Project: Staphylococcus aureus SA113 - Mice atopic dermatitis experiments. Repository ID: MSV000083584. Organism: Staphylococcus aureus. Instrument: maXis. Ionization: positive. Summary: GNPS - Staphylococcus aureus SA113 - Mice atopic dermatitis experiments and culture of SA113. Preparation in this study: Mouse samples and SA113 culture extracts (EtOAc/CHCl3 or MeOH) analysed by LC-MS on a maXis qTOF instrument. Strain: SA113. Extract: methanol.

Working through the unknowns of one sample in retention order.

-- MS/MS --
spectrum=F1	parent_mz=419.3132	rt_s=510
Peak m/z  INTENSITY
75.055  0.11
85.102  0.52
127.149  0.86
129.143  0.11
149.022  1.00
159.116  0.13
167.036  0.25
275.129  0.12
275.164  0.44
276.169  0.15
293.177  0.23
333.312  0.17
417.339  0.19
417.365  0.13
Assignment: Composition C26H43O4+; not identified further. This scan alone may not settle the call.

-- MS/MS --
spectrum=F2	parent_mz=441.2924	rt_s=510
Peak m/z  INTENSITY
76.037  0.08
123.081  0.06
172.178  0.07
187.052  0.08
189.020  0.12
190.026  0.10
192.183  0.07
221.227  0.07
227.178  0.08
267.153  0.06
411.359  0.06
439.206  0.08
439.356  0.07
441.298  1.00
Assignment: Composition C26H42NaO4+; not identified further. Another ion of the same compound would help confirm this.

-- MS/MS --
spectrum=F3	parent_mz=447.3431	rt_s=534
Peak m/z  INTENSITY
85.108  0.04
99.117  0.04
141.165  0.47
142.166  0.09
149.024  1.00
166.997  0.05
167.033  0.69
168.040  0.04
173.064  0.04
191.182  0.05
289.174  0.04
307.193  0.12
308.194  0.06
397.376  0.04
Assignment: Likely formula C28H46O4 ([M+H]+, ion C28H47O4+).
Possible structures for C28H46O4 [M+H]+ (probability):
  bis(3-ethyl-2-methylheptan-2-yl) benzene-1,2-dicarboxylate, CCCCC(CC)C(C)(C)OC(=O)c1ccccc1C(=O)OC(C)(C)C(CC)CCCC 7%
  bis(2-propylheptyl) benzene-1,2-dicarboxylate, CCCCCC(CCC)COC(=O)c1ccccc1C(=O)OCC(CCC)CCCCC 6%
  CC(CCC(=O)OC(C)(C)C)C1CCC2C3C(O)CC4CC(=O)CCC4(C)C3CCC12C 5%
  not listed 82%
Peak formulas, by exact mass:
  141.165 = C10H21+
  149.024 = C8H5O3+
  167.033 = C8H7O4+
  307.193 = C18H27O4+ (C10H20 lost)

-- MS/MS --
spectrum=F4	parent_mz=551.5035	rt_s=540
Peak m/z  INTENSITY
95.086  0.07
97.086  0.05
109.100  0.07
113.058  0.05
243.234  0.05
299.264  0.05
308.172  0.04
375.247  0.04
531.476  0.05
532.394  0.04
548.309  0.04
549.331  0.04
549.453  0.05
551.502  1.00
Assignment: Tentative composition C35H67O4+. Another ion of the same compound would help confirm this.

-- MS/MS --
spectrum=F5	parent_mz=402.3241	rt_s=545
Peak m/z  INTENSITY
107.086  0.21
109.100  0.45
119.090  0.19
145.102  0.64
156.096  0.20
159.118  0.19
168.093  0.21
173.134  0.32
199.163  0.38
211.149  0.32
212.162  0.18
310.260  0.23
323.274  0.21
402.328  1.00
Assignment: Low-mass fragments fit 145.102 C11H13+, 107.086 C8H11+.

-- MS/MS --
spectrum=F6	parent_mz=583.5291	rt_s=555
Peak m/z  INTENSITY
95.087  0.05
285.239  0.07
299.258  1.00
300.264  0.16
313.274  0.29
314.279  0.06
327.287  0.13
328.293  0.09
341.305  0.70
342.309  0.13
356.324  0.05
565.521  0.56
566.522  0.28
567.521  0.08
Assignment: Tentative composition C36H71O5+.
Peak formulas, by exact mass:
  95.087 = C7H11+
  299.258 = C18H35O3+
  313.274 = C19H37O3+
  327.287 = C20H39O3+
  341.305 = C21H41O3+
  565.521 = C36H69O4+ (H2O lost)
